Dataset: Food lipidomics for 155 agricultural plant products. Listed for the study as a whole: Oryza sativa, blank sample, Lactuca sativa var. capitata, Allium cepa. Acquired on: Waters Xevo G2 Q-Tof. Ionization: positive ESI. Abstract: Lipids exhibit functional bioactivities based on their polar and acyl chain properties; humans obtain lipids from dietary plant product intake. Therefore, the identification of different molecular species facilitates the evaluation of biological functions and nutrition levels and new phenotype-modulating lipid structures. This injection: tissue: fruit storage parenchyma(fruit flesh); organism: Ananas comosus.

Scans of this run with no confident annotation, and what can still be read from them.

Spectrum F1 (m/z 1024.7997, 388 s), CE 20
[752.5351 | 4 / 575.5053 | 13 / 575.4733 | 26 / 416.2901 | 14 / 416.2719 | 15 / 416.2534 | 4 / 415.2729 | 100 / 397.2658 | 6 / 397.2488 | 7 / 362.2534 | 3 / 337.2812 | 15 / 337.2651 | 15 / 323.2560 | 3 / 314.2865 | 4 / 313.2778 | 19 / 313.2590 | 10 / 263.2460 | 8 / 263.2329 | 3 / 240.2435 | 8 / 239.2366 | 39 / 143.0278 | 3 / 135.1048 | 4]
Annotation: The ion is C59H110NO12+. This scan alone may not settle the call. Estimated probability 0.95.

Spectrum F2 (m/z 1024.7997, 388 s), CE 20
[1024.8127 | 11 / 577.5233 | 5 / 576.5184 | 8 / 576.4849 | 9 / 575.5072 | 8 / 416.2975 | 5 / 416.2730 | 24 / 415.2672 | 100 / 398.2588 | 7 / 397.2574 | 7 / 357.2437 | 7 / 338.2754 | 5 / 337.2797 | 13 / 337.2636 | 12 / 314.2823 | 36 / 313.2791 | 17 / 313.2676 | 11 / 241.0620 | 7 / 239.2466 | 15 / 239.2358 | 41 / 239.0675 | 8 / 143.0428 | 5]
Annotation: The ion is C59H110NO12+. Likely class: Organooxygen compounds. This scan alone may not settle the call. Estimated probability 0.95.

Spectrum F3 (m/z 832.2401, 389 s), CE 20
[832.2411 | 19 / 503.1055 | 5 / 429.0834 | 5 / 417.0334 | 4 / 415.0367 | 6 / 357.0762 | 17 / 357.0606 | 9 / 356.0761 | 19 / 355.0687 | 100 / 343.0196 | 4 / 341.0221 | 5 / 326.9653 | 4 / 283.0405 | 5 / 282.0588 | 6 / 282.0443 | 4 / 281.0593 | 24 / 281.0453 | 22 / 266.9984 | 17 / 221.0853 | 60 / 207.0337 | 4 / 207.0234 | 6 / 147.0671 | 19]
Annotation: Likely siloxane background ion. This scan alone may not settle the call. Estimated probability 0.93.

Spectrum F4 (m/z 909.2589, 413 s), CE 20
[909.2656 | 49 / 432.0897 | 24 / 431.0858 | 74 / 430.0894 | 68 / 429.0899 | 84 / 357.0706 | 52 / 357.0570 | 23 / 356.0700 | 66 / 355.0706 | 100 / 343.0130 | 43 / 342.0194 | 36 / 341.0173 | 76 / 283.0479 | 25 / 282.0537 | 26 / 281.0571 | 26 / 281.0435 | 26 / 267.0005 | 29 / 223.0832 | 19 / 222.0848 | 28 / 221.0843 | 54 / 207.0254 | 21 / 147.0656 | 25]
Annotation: Likely siloxane background ion. Estimated probability 0.95.

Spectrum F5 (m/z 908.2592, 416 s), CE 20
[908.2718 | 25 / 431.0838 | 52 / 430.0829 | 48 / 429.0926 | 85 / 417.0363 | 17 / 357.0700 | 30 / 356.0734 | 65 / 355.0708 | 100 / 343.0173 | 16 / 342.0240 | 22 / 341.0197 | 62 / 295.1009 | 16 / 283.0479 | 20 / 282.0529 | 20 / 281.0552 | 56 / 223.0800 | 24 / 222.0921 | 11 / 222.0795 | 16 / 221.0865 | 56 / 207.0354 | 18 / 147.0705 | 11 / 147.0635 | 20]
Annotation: Likely siloxane background ion. Estimated probability 0.95.

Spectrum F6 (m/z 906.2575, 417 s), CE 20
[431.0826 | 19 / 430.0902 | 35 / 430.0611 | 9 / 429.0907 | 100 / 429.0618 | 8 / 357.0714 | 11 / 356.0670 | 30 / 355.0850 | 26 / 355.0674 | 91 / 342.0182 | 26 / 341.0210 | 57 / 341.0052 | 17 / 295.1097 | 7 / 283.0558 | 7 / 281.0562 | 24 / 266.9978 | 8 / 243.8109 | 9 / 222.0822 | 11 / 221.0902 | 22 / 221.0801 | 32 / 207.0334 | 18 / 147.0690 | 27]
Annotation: Likely siloxane background ion. This scan alone may not settle the call. Estimated probability 0.93.

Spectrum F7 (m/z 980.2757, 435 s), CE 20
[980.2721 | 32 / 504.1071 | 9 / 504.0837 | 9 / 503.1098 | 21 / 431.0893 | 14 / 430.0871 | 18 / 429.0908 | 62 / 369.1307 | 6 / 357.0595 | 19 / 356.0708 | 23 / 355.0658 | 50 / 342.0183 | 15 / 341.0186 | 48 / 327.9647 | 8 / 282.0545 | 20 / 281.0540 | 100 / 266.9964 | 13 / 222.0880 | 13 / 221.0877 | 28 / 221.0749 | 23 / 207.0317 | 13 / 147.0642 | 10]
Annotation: Likely siloxane background ion. Estimated probability 0.95.

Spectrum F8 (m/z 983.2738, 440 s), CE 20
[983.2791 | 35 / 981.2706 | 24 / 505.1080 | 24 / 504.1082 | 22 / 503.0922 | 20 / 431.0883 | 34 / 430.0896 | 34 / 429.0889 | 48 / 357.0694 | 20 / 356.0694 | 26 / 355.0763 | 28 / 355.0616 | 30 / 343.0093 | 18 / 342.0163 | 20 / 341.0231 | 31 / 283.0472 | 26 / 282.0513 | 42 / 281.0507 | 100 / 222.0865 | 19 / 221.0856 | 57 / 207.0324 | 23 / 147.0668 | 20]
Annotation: Likely siloxane background ion. Estimated probability 0.95.

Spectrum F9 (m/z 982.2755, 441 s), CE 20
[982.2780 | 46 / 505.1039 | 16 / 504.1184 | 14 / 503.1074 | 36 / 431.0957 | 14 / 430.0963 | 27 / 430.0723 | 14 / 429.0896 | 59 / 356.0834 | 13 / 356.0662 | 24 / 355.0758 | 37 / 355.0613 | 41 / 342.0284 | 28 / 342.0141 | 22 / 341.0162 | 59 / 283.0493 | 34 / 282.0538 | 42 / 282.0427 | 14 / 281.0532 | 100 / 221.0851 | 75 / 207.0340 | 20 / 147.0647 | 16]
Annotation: Likely siloxane background ion. Estimated probability 0.95.

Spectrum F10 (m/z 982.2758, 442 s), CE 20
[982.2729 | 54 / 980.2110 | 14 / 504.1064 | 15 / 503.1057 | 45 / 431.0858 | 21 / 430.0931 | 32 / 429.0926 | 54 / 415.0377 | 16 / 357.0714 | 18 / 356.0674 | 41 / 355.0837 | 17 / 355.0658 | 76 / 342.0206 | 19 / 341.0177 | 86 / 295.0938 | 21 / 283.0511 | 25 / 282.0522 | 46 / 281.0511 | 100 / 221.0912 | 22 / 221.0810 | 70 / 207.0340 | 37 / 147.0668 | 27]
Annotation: Likely siloxane background ion. Estimated probability 0.95.

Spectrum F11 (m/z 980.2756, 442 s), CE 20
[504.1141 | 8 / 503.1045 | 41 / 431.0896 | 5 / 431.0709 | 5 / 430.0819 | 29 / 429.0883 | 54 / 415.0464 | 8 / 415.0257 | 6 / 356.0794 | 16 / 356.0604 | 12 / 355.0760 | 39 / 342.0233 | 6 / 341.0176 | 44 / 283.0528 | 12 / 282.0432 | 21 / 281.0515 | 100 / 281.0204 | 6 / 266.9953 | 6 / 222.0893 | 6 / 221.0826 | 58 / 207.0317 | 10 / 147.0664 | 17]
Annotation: Likely siloxane background ion. Estimated probability 0.95.

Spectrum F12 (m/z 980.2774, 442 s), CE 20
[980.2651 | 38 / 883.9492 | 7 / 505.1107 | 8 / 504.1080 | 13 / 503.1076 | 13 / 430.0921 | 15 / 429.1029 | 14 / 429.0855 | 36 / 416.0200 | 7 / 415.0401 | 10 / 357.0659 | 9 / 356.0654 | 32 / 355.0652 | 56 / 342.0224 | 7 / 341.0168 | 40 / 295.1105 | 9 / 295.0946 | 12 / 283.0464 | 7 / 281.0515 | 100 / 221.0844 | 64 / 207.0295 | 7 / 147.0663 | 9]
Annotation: Likely siloxane background ion. Estimated probability 0.95.

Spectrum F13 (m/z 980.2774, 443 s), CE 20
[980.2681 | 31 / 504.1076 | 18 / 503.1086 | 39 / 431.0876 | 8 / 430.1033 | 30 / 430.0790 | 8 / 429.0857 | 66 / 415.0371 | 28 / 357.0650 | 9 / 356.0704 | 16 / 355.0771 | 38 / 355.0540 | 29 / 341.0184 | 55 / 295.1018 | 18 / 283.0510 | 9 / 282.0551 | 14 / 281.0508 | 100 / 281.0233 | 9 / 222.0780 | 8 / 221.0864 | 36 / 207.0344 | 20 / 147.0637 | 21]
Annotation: Likely siloxane background ion. Estimated probability 0.95.

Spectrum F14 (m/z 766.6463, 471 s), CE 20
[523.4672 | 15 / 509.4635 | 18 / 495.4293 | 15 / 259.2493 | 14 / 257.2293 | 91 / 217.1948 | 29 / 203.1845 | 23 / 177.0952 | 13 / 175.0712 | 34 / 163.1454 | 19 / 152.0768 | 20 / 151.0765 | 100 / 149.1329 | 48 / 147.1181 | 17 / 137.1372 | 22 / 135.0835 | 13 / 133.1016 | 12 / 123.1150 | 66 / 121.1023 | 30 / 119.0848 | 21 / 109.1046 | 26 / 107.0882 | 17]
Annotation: C53H84NO2+; most likely C53H80O2 as [M+NH4]+. No structure assigned. This scan alone may not settle the call. Estimated probability 0.79.
Chance of each structure for C53H80O2 [M+NH4]+: Plastoquinone, CC(C)=CCCC(C)=CCCC(C)=CCCC(C)=CCCC(C)=CCCC(C)=CCCC(C)=CCCC(C)=CCCC(C)=CCC1=CC(=O)C(C)=C(C)C1=O: 0.33; CC(C)=CCCC(C)=CCCC(C)=CCCC(C)=CCCC(C)=CCCC=C(C)CCC(C)=CCCC(C)=CCCC(C)=CCC1=CC(=O)C(C)=C(C)C1=O: 0.03; none of these: 0.64

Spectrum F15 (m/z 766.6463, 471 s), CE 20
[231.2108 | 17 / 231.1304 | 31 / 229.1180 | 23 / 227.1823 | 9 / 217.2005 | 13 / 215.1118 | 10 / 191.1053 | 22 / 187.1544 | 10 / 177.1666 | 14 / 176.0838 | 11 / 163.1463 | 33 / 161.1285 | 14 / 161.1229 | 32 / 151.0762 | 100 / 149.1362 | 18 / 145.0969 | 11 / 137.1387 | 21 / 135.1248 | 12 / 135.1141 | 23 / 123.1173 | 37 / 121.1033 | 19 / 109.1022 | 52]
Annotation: C53H84NO2+; most likely C53H80O2 as [M+NH4]+. No structure assigned. This scan alone may not settle the call. Estimated probability 0.79.
Chance of each structure for C53H80O2 [M+NH4]+: Plastoquinone, CC(C)=CCCC(C)=CCCC(C)=CCCC(C)=CCCC(C)=CCCC(C)=CCCC(C)=CCCC(C)=CCCC(C)=CCC1=CC(=O)C(C)=C(C)C1=O: 0.33; CC(C)=CCCC(C)=CCCC(C)=CCCC(C)=CCCC(C)=CCCC=C(C)CCC(C)=CCCC(C)=CCCC(C)=CCC1=CC(=O)C(C)=C(C)C1=O: 0.03; none of these: 0.64

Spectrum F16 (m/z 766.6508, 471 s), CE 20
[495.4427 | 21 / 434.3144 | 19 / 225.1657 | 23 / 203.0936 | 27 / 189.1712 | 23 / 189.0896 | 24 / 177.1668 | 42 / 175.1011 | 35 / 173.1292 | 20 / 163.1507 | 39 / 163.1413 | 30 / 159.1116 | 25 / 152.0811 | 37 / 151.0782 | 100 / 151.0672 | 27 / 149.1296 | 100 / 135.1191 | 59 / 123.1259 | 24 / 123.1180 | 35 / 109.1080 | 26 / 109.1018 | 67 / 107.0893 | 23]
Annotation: Ion formula probably C53H84NO2+. This scan alone may not settle the call. Much of the strong signal is not assigned to this ion.

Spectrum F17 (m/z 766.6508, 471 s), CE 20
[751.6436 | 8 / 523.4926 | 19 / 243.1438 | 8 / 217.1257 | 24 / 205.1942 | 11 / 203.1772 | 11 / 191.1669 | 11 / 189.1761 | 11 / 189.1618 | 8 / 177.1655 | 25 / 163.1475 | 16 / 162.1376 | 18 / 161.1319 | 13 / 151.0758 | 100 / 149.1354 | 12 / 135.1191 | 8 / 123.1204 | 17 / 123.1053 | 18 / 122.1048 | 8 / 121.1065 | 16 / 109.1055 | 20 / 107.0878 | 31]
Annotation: [M+NH4]+ of C53H80O2; a weak lead is Plastoquinone, CC(C)=CCCC(C)=CCCC(C)=CCCC(C)=CCCC(C)=CCCC(C)=CCCC(C)=CCCC(C)=CCCC(C)=CCC1=CC(=O)C(C)=C(C)C1=O or something close to it. Likely class: Prenol lipids. This scan alone may not settle the call. Estimated probability 0.51.
Chance of each structure for C53H80O2 [M+NH4]+: Plastoquinone, CC(C)=CCCC(C)=CCCC(C)=CCCC(C)=CCCC(C)=CCCC(C)=CCCC(C)=CCCC(C)=CCCC(C)=CCC1=CC(=O)C(C)=C(C)C1=O: 0.28; CC(C)=CCCC(C)=CCCC(C)=CCCC(C)=CCCC(C)=CCCC=C(C)CCC(C)=CCCC(C)=CCCC(C)=CCC1=CC(=O)C(C)=C(C)C1=O: 0.05; CC(C)=CCCC(C)=CCCC(C)=CCCC(C)=CCCC(C)=CCCC(C)=CCCC(C)=CCCC(C)=CCCC(C)=CCCC1=CC(=O)C=C(C)C1=O: 0.03; none of these: 0.64

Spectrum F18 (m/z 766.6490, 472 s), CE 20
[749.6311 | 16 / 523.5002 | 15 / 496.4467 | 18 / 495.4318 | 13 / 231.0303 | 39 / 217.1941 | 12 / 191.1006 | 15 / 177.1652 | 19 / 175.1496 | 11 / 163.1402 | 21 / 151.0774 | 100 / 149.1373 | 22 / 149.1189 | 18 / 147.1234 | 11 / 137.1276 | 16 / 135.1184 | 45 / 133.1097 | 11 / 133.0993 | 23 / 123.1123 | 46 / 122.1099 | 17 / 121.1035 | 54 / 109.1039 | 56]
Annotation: Ion formula probably C53H84NO2+. This scan alone may not settle the call. Much of the strong signal is not assigned to this ion.

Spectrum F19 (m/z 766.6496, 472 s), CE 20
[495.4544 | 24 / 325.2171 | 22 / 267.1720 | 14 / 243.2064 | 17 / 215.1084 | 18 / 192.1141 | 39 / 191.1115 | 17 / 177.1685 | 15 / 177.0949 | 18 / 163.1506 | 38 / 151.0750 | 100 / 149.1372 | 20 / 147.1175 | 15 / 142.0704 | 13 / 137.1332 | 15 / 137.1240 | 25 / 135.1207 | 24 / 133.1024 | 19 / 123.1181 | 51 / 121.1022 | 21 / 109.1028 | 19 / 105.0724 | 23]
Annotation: C53H84NO2+; most likely C53H80O2 as [M+NH4]+. No structure assigned. This scan alone may not settle the call. Estimated probability 0.79.
Chance of each structure for C53H80O2 [M+NH4]+: Plastoquinone, CC(C)=CCCC(C)=CCCC(C)=CCCC(C)=CCCC(C)=CCCC(C)=CCCC(C)=CCCC(C)=CCCC(C)=CCC1=CC(=O)C(C)=C(C)C1=O: 0.33; CC(C)=CCCC(C)=CCCC(C)=CCCC(C)=CCCC(C)=CCCC=C(C)CCC(C)=CCCC(C)=CCCC(C)=CCC1=CC(=O)C(C)=C(C)C1=O: 0.03; none of these: 0.64

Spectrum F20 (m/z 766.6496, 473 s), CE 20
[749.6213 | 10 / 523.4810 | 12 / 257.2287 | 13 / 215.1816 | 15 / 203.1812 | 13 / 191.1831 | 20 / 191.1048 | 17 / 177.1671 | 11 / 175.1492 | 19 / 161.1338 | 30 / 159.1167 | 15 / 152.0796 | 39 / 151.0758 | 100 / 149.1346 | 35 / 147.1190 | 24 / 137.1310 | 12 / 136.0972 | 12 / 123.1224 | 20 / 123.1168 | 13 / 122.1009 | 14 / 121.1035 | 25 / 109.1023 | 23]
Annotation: C53H84NO2+; most likely C53H80O2 as [M+NH4]+. No structure assigned. This scan alone may not settle the call. Estimated probability 0.79.
Chance of each structure for C53H80O2 [M+NH4]+: Plastoquinone, CC(C)=CCCC(C)=CCCC(C)=CCCC(C)=CCCC(C)=CCCC(C)=CCCC(C)=CCCC(C)=CCCC(C)=CCC1=CC(=O)C(C)=C(C)C1=O: 0.33; CC(C)=CCCC(C)=CCCC(C)=CCCC(C)=CCCC(C)=CCCC=C(C)CCC(C)=CCCC(C)=CCCC(C)=CCC1=CC(=O)C(C)=C(C)C1=O: 0.03; none of these: 0.64

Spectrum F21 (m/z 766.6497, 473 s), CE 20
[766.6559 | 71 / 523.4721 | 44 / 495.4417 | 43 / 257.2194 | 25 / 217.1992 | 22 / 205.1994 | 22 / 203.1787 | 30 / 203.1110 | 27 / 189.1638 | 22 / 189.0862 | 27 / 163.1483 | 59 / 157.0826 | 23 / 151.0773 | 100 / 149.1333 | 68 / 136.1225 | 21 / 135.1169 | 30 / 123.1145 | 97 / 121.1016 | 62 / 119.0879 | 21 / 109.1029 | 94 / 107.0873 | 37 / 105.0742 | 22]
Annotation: Ion formula probably C53H84NO2+. This scan alone may not settle the call. Estimated probability 0.83.

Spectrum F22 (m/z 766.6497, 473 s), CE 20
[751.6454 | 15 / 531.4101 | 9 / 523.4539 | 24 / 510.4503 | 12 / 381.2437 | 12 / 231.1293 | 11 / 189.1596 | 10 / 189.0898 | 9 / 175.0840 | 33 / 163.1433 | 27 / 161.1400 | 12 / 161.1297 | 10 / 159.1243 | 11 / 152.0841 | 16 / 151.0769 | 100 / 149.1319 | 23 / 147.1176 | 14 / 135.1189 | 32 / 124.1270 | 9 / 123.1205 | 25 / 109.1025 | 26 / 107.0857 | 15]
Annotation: [M+NH4]+ of C53H80O2; a weak lead is Plastoquinone, CC(C)=CCCC(C)=CCCC(C)=CCCC(C)=CCCC(C)=CCCC(C)=CCCC(C)=CCCC(C)=CCCC(C)=CCC1=CC(=O)C(C)=C(C)C1=O or something close to it. This scan alone may not settle the call. Estimated probability 0.51.
Chance of each structure for C53H80O2 [M+NH4]+: Plastoquinone, CC(C)=CCCC(C)=CCCC(C)=CCCC(C)=CCCC(C)=CCCC(C)=CCCC(C)=CCCC(C)=CCCC(C)=CCC1=CC(=O)C(C)=C(C)C1=O: 0.28; CC(C)=CCCC(C)=CCCC(C)=CCCC(C)=CCCC(C)=CCCC=C(C)CCC(C)=CCCC(C)=CCCC(C)=CCC1=CC(=O)C(C)=C(C)C1=O: 0.05; CC(C)=CCCC(C)=CCCC(C)=CCCC(C)=CCCC(C)=CCCC(C)=CCCC(C)=CCCC(C)=CCCC(C)=CCCC1=CC(=O)C=C(C)C1=O: 0.03; none of these: 0.64
